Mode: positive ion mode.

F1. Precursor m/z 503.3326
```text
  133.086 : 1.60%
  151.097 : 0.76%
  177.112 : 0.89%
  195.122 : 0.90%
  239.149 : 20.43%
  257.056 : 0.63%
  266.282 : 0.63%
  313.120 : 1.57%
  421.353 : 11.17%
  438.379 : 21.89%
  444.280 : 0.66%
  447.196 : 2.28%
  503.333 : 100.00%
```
Tentative composition C28H48NaO6+. A better scan would help confirm this. Retention time: 2.1 min.

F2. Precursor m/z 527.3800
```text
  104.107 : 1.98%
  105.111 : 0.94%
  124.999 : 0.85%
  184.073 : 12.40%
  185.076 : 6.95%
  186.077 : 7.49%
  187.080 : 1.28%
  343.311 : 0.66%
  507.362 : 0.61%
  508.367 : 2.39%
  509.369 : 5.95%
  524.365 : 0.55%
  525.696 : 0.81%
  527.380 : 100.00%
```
Mass differences fit H2O to 509.369. Fragments with one fitting formula: 104.107 C5H14NO+. No formula scored well. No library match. Retention time: 2.5 min.

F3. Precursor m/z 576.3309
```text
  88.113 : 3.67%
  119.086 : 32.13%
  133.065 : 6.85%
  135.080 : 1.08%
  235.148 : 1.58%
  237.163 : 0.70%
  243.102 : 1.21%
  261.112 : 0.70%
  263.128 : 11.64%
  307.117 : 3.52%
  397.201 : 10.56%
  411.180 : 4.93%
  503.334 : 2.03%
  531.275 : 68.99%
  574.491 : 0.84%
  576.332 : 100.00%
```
Mass differences fit C2H7N to 531.275. Fragments with one fitting formula: 119.086 C9H11+, 88.113 C5H14N+. Candidate ion formulas, none certain: C28H51NO9P+, score 0.46; C35H46NO6+, score 0.28. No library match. Retention time: 2.1 min.

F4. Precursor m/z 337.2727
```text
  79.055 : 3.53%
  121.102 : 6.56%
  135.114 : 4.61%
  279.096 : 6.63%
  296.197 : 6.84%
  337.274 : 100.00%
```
The ion is C21H37O3+. A better scan would help confirm this. Retention time: 2.3 min.

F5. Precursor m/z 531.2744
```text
  117.070 : 1.59%
  119.085 : 56.59% = C9H11+
  133.064 : 11.02% = C9H9O+
  237.165 : 1.45%
  243.100 : 1.74%
  263.125 : 2.53%
  307.117 : 3.62% = C16H19O6+
  333.247 : 3.44%
  342.308 : 2.50%
  397.199 : 5.64% = C24H29O5+
  399.307 : 4.83% = C30H39+
  411.179 : 6.31% = C24H27O6+
  443.333 : 20.84%
  459.258 : 1.32%
  459.311 : 8.99%
  471.305 : 1.42%
  472.306 : 8.65%
  531.274 : 100.00% = C33H39O6+ (precursor)
```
Tentative composition C33H39O6+. Another ion of the same compound would help confirm this. Retention time: 2.2 min.

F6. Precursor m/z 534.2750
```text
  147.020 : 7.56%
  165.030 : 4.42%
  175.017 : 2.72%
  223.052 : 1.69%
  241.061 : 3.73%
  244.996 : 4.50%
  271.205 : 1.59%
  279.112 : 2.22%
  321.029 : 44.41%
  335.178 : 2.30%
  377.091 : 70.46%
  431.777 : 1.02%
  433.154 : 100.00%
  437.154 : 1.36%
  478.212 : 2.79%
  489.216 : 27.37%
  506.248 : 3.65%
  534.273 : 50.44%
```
Mass differences fit C2H7N to 489.216. Candidate ion formulas, none certain: C29H41KN3O4+, score 0.54. The first would be C29H41N3O4 as [M+K]+. Under C29H41KN3O4+: fragments: 489.216 C27H34KN2O4+, 433.154 C23H26KN2O4+, 377.091 C19H18KN2O4+, 321.029 C15H10KN2O4+, 244.996 C9H6KN2O4+, 165.030 C7H5N2O3+, 147.020 C7H8KO+. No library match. Retention time: 2.2 min.

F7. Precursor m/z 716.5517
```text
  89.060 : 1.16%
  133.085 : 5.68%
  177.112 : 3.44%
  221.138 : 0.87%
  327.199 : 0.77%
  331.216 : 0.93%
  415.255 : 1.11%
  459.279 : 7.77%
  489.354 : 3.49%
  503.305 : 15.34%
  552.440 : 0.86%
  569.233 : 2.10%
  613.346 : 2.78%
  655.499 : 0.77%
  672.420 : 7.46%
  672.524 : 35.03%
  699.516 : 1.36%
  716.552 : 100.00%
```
Tentative composition C36H78NO12+. Retention time: 2.2 min.

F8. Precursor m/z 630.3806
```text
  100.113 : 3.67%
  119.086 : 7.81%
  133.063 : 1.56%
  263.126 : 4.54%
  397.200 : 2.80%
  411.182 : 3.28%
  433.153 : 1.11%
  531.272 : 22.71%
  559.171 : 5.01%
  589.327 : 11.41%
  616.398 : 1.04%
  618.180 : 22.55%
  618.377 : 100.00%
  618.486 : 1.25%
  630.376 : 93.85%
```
Fragments with one fitting formula: 119.086 C9H11+. Candidate ion formulas, none certain: C39H52NO6+, score 0.10. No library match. Retention time: 2.2 min.

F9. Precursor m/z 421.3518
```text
  89.058 : 1.17%
  133.087 : 5.88%
  151.095 : 4.48%
  177.113 : 4.87%
  195.122 : 100.00% = C8H19O5+
  239.154 : 4.89%
  374.303 : 11.82%
  377.326 : 66.65% = C21H45O5+ (C2H4O lost)
  379.228 : 2.20%
  379.252 : 1.32%
  394.224 : 1.79%
  394.352 : 35.57%
  421.350 : 7.42% = C23H49O6+ (precursor)
```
Likely formula C23H48O6 ([M+H]+, ion C23H49O6+). Class: Organooxygen compounds. Retention time: 2.2 min.
Candidates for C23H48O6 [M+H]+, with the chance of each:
- 2-[2-[2-[2-(2-tridecoxyethoxy)ethoxy]ethoxy]ethoxy]ethanol, CCCCCCCCCCCCCOCCOCCOCCOCCOCCO: 0.50
- CC(C)CCCCCCCCCCOCCOCCOCCOCCOCCO: 0.06
- something else: 0.44

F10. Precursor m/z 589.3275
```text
  59.063 : 17.44%
  244.998 : 1.24%
  321.028 : 2.21%
  377.093 : 5.30%
  433.154 : 17.35% = C25H23NO6+•
  489.220 : 2.40%
  506.238 : 0.56%
  531.281 : 0.78%
  534.274 : 6.45% = C31H38N2O6+•
  534.342 : 0.57%
  589.326 : 100.00% = C35H45N2O6+ (precursor)
```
Tentative composition C35H45N2O6+. Another ion of the same compound would help confirm this. Retention time: 2.2 min.

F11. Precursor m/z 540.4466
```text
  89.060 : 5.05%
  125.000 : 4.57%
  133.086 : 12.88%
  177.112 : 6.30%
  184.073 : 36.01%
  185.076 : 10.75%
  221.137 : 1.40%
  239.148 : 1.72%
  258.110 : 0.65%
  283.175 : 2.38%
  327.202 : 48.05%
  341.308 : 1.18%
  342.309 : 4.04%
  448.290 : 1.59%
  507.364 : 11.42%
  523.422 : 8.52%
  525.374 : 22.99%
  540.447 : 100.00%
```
Mass differences fit NH3 to 523.422. Fragments with one fitting formula: 89.060 C4H9O2+. No formula scored well. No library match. Retention time: 2.4 min.

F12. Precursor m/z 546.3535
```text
  86.097 : 1.17%
  104.108 : 0.71%
  146.982 : 9.89% = C2H5NaO4P+
  285.279 : 0.54%
  341.305 : 14.40% = C21H41O3+
  363.286 : 0.58%
  487.280 : 46.41% = C23H45NaO7P+ (C3H9N lost)
  543.345 : 0.53%
  544.607 : 1.12%
  546.352 : 100.00% = C26H54NNaO7P+ (precursor)
```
Probably LPC 18:0, C26H54NO7P, as [M+Na]+. Retention time: 2.3 min.

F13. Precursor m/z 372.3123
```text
  67.056 : 6.69%
  81.071 : 8.12% = C6H9+
  95.086 : 7.93% = C7H11+
  109.101 : 5.63% = C8H13+
  123.116 : 6.63%
  133.101 : 7.97% = C10H13+
  135.116 : 5.99%
  149.132 : 6.00% = C11H17+
  161.132 : 7.95%
  163.148 : 7.34% = C12H19+
  175.148 : 6.56% = C13H19+
  245.226 : 43.75% = C18H29+
  263.237 : 77.39% = C18H31O+
  313.208 : 12.03%
  331.217 : 24.08%
  337.274 : 65.67% = C21H37O3+ (H2O + NH3 lost)
  355.283 : 100.00%
  372.313 : 12.46% = C21H42NO4+ (precursor)
```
The ion is C21H42NO4+. Class: Fatty Acyls. Retention time: 2.2 min.

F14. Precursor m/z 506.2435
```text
  147.020 : 7.98% = C5H8O3P+
  165.031 : 2.43%
  175.015 : 1.85%
  241.062 : 1.88%
  279.113 : 1.40%
  321.029 : 32.67% = C11H15O7P2+
  335.177 : 1.96%
  377.092 : 100.00% = C15H23O7P2+
  433.154 : 59.08% = C19H31O7P2+ (C4H11N lost)
  489.216 : 93.51% = C23H39O7P2+ (NH3 lost)
  506.242 : 16.38% = C23H42NO7P2+ (precursor)
```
Likely formula C23H38O7P2 ([M+NH4]+, ion C23H42NO7P2+). Retention time: 2.1 min.
Candidates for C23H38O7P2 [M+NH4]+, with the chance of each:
- CC(C)(C)c1cc(C(C)(C)C)c(OP2OCC3(CO2)COP(=O)(O)OC3)c(C(C)(C)C)c1 (in silico): 0.18
- something else: 0.82

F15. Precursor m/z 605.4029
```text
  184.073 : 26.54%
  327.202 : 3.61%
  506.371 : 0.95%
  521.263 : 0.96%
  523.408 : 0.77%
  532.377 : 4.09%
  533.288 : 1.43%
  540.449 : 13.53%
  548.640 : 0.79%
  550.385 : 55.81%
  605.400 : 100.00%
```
Candidate ion formulas, none certain: C33H58NaO8+, score 0.12. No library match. Retention time: 2.4 min.

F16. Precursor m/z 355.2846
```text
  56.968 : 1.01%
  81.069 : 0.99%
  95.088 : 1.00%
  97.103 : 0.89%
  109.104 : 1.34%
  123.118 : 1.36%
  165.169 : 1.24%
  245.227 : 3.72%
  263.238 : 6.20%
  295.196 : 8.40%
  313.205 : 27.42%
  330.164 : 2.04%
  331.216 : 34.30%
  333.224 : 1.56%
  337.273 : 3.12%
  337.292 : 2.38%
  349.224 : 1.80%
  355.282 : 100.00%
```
Tentative composition C21H39O4+. Another ion of the same compound would help confirm this. Retention time: 2.2 min.

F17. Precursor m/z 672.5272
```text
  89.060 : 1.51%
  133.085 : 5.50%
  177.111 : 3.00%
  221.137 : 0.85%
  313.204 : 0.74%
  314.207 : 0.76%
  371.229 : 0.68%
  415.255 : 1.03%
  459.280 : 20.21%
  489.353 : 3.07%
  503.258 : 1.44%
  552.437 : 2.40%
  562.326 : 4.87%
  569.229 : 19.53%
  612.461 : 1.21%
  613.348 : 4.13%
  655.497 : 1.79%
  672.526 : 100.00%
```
Likely formula C34H70O11 ([M+NH4]+, ion C34H74NO11+). Retention time: 2.2 min.

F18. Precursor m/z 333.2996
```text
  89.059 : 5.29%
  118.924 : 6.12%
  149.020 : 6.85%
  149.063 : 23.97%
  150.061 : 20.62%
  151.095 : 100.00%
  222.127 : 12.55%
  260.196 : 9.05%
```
The ion is C19H41O4+. A better scan would help confirm this. Retention time: 2.3 min.

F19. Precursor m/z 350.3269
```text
  89.061 : 16.67%
  133.085 : 6.70%
  151.097 : 100.00% = C6H15O4+
  333.300 : 25.07% = C19H41O4+ (NH3 lost)
  350.327 : 15.10% = C19H44NO4+ (precursor)
```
[M+NH4]+ of C19H40O4; a weak lead is 2-[2-(2-tridecoxyethoxy)ethoxy]ethanol, CCCCCCCCCCCCCOCCOCCOCCO or something close to it. Class: Organooxygen compounds. Retention time: 2.3 min.
Candidates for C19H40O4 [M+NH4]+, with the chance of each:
- 2-[2-(2-tridecoxyethoxy)ethoxy]ethanol, CCCCCCCCCCCCCOCCOCCOCCO: 0.51
- something else: 0.49

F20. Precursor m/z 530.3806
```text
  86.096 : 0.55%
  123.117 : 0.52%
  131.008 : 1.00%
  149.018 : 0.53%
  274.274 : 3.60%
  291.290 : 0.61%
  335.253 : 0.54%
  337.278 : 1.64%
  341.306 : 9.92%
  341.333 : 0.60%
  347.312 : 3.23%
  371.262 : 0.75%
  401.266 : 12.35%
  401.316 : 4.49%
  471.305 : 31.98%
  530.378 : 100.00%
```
Candidate ion formulas, none certain: C27H52N3O7+, score 0.29. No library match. Retention time: 2.3 min.

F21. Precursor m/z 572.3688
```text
  104.107 : 3.39% = C5H14NO+
  124.999 : 0.83%
  146.981 : 1.59%
  184.073 : 22.60%
  258.110 : 0.56%
  367.320 : 3.23%
  469.268 : 0.77%
  473.298 : 0.68%
  513.294 : 40.99% = C25H47NaO7P+ (C3H9N lost)
  532.376 : 8.34%
  550.387 : 55.47%
  570.530 : 0.59%
  572.367 : 100.00% = C28H56NNaO7P+ (precursor)
```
The ion is C28H56NNaO7P+. Retention time: 2.6 min.

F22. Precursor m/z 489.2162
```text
  133.085 : 2.49%
  147.020 : 15.33%
  147.115 : 1.26%
  165.031 : 6.18% = C5H10O4P+
  175.015 : 4.21% = C6H8O4P+
  177.111 : 3.81%
  239.149 : 1.50%
  241.061 : 2.33%
  283.174 : 36.89%
  321.029 : 43.07% = C11H15O7P2+
  375.883 : 1.47%
  377.091 : 100.00% = C15H23O7P2+
  433.154 : 48.49% = C19H31O7P2+ (C4H8 lost)
  437.151 : 2.04%
  465.377 : 13.49%
  482.361 : 5.19%
  482.405 : 54.44%
  489.214 : 58.20% = C23H39O7P2+ (precursor)
```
Tentative composition C23H39O7P2+. Another ion of the same compound would help confirm this. Retention time: 2.1 min.

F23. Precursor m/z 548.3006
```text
  119.086 : 49.12% = C9H11+
  129.055 : 1.03%
  133.065 : 10.40% = C9H9O+
  135.080 : 1.64%
  184.073 : 1.33%
  235.148 : 2.67%
  237.164 : 1.15%
  243.101 : 1.66%
  263.128 : 13.87% = C15H19O4+
  307.117 : 5.07% = C16H19O6+
  397.201 : 14.49% = C24H29O5+
  411.179 : 7.78% = C24H27O6+
  489.289 : 4.77%
  531.274 : 100.00% = C33H39O6+ (NH3 lost)
  548.302 : 18.96% = C33H42NO6+ (precursor)
```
Likely formula C33H38O6 ([M+NH4]+, ion C33H42NO6+). Retention time: 2.2 min.

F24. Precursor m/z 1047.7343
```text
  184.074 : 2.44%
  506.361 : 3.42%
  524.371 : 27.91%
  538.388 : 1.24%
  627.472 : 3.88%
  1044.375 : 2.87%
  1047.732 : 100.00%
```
The ion is C52H109N2O14P2+. Retention time: 2.4 min.

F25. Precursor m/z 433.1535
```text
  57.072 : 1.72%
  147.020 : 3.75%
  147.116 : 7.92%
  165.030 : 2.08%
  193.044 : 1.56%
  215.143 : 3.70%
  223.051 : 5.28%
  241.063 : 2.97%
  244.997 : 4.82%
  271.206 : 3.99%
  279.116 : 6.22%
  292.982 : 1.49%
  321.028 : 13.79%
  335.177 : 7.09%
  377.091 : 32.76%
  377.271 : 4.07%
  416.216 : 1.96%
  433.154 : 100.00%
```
Mass differences fit C4H8 to 377.091, H3PO4 to 335.177. Fragments with one fitting formula: 147.116 C11H15+. Candidate ion formulas, none certain: C20H25N4O5S+, score 0.17. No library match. Retention time: 2.1 min.

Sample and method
Organism: Mus musculus
Time: 10 months
Material: plasma
Treatment: maternal control diet plus BPA
Title: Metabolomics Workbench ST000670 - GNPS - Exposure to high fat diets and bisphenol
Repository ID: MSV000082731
